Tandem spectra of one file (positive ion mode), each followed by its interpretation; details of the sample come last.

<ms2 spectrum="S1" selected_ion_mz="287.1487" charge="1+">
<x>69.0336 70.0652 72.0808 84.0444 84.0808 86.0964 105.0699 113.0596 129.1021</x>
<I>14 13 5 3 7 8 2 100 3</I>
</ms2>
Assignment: By mass alone: 113.0596 C6H9O2+, 86.0964 C5H12N+, 84.0808 C5H10N+, 72.0808 C4H10N+, 70.0652 C4H8N+, 69.0336 C4H5O+. tR 1.5 min.

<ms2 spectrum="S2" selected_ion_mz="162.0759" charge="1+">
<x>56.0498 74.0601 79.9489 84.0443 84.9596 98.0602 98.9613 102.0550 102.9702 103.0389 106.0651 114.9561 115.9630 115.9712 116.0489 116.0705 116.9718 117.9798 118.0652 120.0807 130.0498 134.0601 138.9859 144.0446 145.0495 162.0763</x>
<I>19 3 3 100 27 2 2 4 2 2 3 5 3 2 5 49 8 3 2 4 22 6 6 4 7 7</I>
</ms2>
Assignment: [M+H]+ of C6H11NO4; best candidate, uncertain: Glutamic acid gamma methyl ester, COC(=O)CCC(N)C(=O)O. tR 1.6 min.
Possible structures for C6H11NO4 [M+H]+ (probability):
67% Glutamic acid gamma methyl ester, COC(=O)CCC(N)C(=O)O
33% other
Peak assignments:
162.0763 = precursor
145.0495 = C6H9O4+ (loss of NH3)
130.0498 = C5H8NO3+ (loss of CH4O)
116.0705 = C5H10NO2+ (loss of CH2O2)
102.0550 = C4H8NO2+ (loss of C2H4O2)
84.0443 = C4H6NO+ (loss of C2H6O3)
56.0498 = C3H6N+

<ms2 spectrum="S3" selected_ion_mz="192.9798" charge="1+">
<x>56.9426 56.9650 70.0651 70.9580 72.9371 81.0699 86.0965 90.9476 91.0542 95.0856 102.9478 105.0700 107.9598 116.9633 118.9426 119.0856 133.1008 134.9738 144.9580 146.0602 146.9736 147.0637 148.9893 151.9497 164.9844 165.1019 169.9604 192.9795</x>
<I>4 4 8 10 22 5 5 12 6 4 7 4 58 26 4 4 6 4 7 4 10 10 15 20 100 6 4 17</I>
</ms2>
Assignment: Likely iron adduct ion: FeC4H9O5+. tR 1.6 min.

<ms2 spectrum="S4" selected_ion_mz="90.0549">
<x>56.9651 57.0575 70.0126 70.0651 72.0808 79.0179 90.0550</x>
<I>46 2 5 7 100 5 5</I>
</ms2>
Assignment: The ion is C3H8NO2+. Some main peaks are unassigned, so the spectrum may be mixed. tR 1.5 min.

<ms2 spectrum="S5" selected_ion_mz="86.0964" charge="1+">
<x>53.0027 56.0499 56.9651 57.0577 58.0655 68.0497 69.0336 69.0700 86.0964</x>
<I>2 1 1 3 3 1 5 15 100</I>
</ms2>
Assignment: Likely formula C5H11N ([M+H]+, ion C5H12N+). tR 1.5 min.
Possible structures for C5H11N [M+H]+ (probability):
5% pentan-2-imine, CCCC(C)=N
5% Piperidine, C1CCNCC1
90% other
Peak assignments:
86.0964 = precursor
69.0700 = C5H9+ (loss of NH3)
58.0655 = C3H8N+ (loss of C2H4)
56.0499 = C3H6N+ (loss of C2H6)

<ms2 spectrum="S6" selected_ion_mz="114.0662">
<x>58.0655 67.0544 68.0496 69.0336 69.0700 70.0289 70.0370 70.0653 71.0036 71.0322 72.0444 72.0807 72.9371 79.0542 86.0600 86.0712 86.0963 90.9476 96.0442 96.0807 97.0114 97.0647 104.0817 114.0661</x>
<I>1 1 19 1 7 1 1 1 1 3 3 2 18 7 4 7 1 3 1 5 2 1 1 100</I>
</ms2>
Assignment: The ion is C4H8N3O+. tR 1.5 min.

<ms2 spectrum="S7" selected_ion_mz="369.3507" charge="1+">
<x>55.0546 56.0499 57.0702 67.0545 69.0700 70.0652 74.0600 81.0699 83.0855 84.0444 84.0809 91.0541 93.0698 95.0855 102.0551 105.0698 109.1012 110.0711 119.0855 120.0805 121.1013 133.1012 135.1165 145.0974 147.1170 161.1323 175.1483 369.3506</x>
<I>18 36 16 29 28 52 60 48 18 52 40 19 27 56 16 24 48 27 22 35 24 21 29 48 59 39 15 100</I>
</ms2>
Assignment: By mass alone: 161.1323 C12H17+, 147.1170 C11H15+, 145.0974 C6H13N2O2+, 135.1165 C10H15+, 133.1012 C10H13+, 121.1013 C9H13+, 120.0805 C8H10N+, 119.0855 C9H11+, 110.0711 C5H8N3+, 109.1012 C8H13+, 105.0698 C8H9+, 102.0551 C4H8NO2+, 95.0855 C7H11+, 93.0698 C7H9+, 91.0541 C7H7+, 84.0809 C5H10N+, 84.0444 C4H6NO+, 83.0855 C6H11+, 81.0699 C6H9+, 74.0600 C3H8NO+, 70.0652 C4H8N+, 69.0700 C5H9+, 67.0545 C5H7+, 57.0702 C4H9+, 56.0499 C3H6N+, 55.0546 C4H7+. Possible markers: 120.0805 (phenylalanine immonium), 110.0711 (histidine immonium), 91.0541 (benzyl or tropylium). tR 1.6 min.

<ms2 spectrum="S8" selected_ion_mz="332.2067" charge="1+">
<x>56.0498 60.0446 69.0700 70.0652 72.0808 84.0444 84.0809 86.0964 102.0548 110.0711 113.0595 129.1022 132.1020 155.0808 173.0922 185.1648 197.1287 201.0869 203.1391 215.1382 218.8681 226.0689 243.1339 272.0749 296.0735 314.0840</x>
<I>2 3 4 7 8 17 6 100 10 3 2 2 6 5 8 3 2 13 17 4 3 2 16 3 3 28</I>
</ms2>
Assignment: By mass alone: 132.1020 C6H14NO2+, 102.0548 C4H8NO2+, 86.0964 C5H12N+, 84.0809 C5H10N+, 84.0444 C4H6NO+, 72.0808 C4H10N+, 70.0652 C4H8N+. Possible markers: 86.0964 (leucine or isoleucine immonium), 84.0444 (glutamate or glutamine fragment). Ranked ion formulas (unconfirmed): C16H30NO6+, score 0.18. tR 1.5 min.

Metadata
Species: Mus musculus
Mass spectrometer: Q Exactive
Material: small intestine tissue
Treatment: uninfected control
Setting: ileum
Method: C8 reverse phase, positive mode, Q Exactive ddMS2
Health: healthy
Time: 12 days post infection
Distance from anus: 15 cm
Study: Mice GIMap Small-Intestine Positive
MassIVE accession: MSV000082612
